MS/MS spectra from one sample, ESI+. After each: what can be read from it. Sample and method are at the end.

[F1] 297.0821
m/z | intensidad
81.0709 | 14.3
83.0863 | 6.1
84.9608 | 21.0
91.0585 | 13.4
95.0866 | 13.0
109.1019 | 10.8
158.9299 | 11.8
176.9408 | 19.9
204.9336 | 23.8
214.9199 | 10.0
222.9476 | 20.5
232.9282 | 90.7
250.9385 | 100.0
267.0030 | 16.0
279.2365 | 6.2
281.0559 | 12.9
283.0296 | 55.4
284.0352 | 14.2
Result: Likely iron adduct ion: FeC10H25O4S+. (p = 0.56). Observed at 2.5 min.

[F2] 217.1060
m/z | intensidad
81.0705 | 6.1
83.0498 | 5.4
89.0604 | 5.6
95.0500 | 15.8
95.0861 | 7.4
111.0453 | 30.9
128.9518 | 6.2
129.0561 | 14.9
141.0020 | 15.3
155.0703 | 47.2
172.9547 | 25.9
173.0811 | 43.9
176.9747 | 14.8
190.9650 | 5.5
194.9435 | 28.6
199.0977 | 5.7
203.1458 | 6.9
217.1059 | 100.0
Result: Tentatively Lactone G (AA-DEG), O=C1CCCCC(=O)OCCOCCO1 (C10H16O5, [M+H]+). (p = 0.69). Observed at 2.3 min.
Ranked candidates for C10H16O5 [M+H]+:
- Lactone G (AA-DEG), O=C1CCCCC(=O)OCCOCCO1 (0.69)
- something else (0.31)
Peak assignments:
- m/z 217.1059 C10H17O5+ precursor
- m/z 199.0977 C10H15O4+ loss of H2O
- m/z 173.0811 C8H13O4+ loss of C2H4O
- m/z 155.0703 C8H11O3+ loss of C2H6O2
- m/z 129.0561 C6H9O3+ loss of C4H8O2
- m/z 111.0453 C6H7O2+
- m/z 95.0861 C7H11+
- m/z 95.0500 C6H7O+
- m/z 89.0604 C4H9O2+
- m/z 83.0498 C5H7O+
- m/z 81.0705 C6H9+

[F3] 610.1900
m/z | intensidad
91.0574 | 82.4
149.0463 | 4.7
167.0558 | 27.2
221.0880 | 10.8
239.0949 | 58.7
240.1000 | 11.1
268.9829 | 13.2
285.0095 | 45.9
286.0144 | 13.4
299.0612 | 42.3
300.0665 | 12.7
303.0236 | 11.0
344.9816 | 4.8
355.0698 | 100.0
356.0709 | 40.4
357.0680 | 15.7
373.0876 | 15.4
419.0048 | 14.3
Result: Reads as siloxane background ion. (p = 0.95). Observed at 2.6 min.

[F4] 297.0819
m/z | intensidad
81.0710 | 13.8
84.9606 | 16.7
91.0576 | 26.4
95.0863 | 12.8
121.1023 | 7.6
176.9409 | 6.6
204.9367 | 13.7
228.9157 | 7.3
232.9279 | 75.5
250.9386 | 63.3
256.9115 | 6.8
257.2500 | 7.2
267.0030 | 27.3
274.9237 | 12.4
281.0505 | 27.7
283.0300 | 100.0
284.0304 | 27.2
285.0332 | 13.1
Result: Small ions: 121.1023 C9H13+, 95.0863 C7H11+, 81.0710 C6H9+. Observed at 2.1 min.

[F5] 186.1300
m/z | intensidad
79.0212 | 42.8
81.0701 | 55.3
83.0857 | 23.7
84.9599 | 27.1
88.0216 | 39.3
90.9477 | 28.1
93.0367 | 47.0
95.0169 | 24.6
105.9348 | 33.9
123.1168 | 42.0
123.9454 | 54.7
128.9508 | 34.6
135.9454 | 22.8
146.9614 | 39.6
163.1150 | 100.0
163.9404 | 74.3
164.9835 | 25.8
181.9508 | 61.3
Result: Small ions: 123.1168 C9H15+, 83.0857 C6H11+, 81.0701 C6H9+. Observed at 2.4 min.

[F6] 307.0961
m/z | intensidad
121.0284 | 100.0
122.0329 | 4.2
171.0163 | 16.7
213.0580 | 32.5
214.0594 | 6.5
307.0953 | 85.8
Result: Formula candidates: C11H19N2O6S+ (score 0.13, explains 77%). Observed at 2.3 min.

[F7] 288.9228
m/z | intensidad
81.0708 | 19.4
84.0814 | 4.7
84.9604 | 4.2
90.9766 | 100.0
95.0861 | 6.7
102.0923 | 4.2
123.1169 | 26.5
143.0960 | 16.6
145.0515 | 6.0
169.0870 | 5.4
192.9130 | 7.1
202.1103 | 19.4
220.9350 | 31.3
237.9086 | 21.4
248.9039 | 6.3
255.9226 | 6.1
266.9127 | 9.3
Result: Reads as inorganic or metal-containing ion. This scan alone may not settle the call. (p = 0.71). Observed at 2.7 min.

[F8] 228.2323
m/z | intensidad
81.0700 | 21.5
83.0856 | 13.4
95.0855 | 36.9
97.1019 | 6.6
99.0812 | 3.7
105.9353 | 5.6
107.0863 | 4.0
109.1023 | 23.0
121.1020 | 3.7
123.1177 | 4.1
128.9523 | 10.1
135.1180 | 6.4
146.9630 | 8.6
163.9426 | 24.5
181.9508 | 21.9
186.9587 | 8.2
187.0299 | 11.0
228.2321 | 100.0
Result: Tentative composition C14H30NO+. This scan alone may not settle the call. (p = 0.83). Observed at 2.1 min.
Peak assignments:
- m/z 228.2321 C14H30NO+ precursor
- m/z 123.1177 C9H15+
- m/z 121.1020 C9H13+
- m/z 109.1023 C8H13+
- m/z 107.0863 C8H11+
- m/z 99.0812 C6H11O+
- m/z 97.1019 C7H13+
- m/z 95.0855 C7H11+
- m/z 83.0856 C6H11+
- m/z 81.0700 C6H9+

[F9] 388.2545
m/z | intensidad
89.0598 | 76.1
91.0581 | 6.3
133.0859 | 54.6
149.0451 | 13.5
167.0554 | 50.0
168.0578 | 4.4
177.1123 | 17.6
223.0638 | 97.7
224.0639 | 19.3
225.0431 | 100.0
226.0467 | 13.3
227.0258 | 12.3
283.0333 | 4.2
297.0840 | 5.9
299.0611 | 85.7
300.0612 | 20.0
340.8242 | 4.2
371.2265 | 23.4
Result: Composition C16H38NO9+; not identified further. Much of the strong signal is not assigned to this ion. Observed at 2.7 min.

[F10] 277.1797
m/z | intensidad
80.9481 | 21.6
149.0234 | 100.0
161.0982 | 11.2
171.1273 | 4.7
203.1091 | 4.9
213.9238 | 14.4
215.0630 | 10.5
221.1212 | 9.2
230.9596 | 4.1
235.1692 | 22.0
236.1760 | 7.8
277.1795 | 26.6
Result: Tentative composition C17H25O3+. (p = 0.81). Observed at 2.9 min.
Peak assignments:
- m/z 277.1795 C17H25O3+ precursor
- m/z 235.1692 C15H23O2+ loss of C2H2O
- m/z 149.0234 C8H5O3+

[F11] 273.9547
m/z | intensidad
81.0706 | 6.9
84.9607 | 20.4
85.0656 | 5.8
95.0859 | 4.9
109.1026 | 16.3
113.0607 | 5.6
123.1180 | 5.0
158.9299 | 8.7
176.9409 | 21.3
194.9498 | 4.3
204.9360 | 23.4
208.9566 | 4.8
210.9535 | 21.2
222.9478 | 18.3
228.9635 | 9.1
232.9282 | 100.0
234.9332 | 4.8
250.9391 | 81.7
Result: Reads as inorganic or metal-containing ion. (p = 0.80). Observed at 2.6 min.

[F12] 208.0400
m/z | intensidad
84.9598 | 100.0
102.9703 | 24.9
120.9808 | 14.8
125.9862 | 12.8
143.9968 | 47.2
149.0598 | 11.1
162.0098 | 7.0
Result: Likely calcium adduct ion: CaC7H10N3O2+. (p = 0.80). Observed at 2.6 min.

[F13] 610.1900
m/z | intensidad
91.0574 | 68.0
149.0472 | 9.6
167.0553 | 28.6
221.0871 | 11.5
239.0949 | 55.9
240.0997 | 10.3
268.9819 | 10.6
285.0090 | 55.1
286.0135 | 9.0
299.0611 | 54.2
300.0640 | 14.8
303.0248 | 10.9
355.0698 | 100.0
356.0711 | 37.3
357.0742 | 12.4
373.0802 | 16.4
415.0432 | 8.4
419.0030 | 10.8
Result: Reads as siloxane background ion. (p = 0.95). Observed at 2.0 min.

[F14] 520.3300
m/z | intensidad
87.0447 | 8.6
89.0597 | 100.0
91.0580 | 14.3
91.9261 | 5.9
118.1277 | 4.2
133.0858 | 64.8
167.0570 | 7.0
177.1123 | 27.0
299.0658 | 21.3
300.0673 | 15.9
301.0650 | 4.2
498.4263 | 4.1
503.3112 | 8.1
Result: Tentatively undecaethylene glycol, OCCOCCOCCOCCOCCOCCOCCOCCOCCOCCOCCO (C22H46O12, [M+NH4]+). Class: Organooxygen compounds. This scan alone may not settle the call. (p = 0.60). Observed at 3.0 min.
Ranked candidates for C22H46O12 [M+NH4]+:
- undecaethylene glycol, OCCOCCOCCOCCOCCOCCOCCOCCOCCOCCOCCO (0.60)
- something else (0.40)
Peak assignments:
- m/z 177.1123 C8H17O4+
- m/z 133.0858 C6H13O3+
- m/z 89.0597 C4H9O2+
- m/z 87.0447 C4H7O2+

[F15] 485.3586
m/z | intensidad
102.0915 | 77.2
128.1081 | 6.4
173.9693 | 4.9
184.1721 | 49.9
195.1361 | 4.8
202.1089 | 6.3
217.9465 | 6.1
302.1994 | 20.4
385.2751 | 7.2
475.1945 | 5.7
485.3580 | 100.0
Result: Tentatively CC1(C)CC(OC(=O)CCC(=O)OC2CC(C)(C)N(CCO)C(C)(C)C2)CC(C)(C)N1CCO (C26H48N2O6, [M+H]+). This scan alone may not settle the call. (p = 0.60). Observed at 2.3 min.
Ranked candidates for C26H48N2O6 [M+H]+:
- CC1(C)CC(OC(=O)CCC(=O)OC2CC(C)(C)N(CCO)C(C)(C)C2)CC(C)(C)N1CCO (0.60)
- CCON1C(C)(C)CC(OC(=O)CCC(=O)OC2CC(C)(C)N(OCC)C(C)(C)C2)CC1(C)C (0.04)
- something else (0.36)
Peak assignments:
- m/z 485.3580 C26H49N2O6+ precursor
- m/z 385.2751 C25H37O3+
- m/z 202.1089 C9H16NO4+
- m/z 128.1081 C7H14NO+
- m/z 102.0915 C5H12NO+

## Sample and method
Instrument: Q Exactive
Preparation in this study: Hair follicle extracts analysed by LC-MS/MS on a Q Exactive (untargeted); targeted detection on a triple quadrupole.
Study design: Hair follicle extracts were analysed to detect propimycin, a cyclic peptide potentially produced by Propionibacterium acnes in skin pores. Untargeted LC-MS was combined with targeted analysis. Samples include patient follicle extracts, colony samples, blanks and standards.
Run details: run type: standard
Data set: hair follicles propimycin detection
Repository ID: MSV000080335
